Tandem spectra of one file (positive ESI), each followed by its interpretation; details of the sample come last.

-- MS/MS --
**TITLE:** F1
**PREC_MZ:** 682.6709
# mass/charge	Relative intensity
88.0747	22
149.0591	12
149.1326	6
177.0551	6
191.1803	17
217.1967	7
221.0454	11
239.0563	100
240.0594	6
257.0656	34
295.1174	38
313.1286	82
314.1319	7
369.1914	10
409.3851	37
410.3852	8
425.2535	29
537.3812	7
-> Low-mass fragments fit 88.0747 C4H10NO+. Eluted at 18.5 min.

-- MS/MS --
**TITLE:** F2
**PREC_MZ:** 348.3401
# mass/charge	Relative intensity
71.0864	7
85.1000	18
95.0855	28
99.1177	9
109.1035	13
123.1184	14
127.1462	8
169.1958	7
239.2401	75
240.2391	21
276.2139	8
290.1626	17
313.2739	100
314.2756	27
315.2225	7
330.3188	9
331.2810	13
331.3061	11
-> Low-mass fragments fit 169.1958 C12H25+, 127.1462 C9H19+, 123.1184 C9H15+, 99.1177 C7H15+, 85.1000 C6H13+, 71.0864 C5H11+. Eluted at 18.4 min.

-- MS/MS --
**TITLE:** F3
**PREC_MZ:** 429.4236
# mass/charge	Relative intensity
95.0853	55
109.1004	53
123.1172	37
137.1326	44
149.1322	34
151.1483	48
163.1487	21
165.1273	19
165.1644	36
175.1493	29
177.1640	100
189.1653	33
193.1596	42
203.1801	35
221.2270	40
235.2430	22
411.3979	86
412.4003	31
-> Low-mass fragments fit 165.1644 C12H21+, 163.1487 C12H19+, 123.1172 C9H15+. Eluted at 18.4 min.

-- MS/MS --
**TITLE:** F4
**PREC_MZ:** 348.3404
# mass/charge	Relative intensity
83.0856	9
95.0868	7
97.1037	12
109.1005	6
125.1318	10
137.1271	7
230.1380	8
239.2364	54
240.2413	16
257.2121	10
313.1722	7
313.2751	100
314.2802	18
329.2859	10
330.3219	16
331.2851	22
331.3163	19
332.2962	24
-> Low-mass fragments fit 125.1318 C9H17+, 95.0868 C7H11+, 83.0856 C6H11+. Ranked ion formulas (unconfirmed): C22H42N3+ (score 0.17, explains 32%). Eluted at 18.4 min.

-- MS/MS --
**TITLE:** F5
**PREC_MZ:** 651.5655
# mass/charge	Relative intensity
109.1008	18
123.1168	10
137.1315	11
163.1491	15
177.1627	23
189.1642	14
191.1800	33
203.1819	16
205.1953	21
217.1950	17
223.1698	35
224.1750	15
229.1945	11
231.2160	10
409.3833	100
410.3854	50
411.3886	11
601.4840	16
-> Low-mass fragments fit 163.1491 C12H19+. Eluted at 18.5 min.

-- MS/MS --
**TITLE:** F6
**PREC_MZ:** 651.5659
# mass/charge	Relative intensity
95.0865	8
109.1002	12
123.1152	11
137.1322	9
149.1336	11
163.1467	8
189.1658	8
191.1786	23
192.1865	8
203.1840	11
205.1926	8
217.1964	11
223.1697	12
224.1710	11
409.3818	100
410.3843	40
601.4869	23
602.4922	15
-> Low-mass fragments fit 149.1336 C11H17+, 95.0865 C7H11+. Eluted at 18.5 min.

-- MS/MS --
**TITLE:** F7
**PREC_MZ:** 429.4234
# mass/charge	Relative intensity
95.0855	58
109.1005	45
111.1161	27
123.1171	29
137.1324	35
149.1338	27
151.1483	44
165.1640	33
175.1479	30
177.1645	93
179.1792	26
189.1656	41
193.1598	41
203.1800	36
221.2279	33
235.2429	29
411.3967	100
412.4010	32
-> Low-mass fragments fit 165.1640 C12H21+, 151.1483 C11H19+, 149.1338 C11H17+, 123.1171 C9H15+, 111.1161 C8H15+. Eluted at 18.5 min.

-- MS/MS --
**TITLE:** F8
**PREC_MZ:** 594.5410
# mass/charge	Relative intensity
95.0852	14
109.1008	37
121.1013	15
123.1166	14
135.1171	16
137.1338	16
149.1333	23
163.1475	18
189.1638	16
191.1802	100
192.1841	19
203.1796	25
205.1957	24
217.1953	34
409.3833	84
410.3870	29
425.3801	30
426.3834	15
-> Low-mass fragments fit 149.1333 C11H17+, 137.1338 C10H17+, 135.1171 C10H15+. Eluted at 18.4 min.

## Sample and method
Source given for the study: eudicotyledons
MS platform: Maxis II q-TOF
Preparation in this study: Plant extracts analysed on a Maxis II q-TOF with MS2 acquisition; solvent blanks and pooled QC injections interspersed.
Data set: Various plant parts
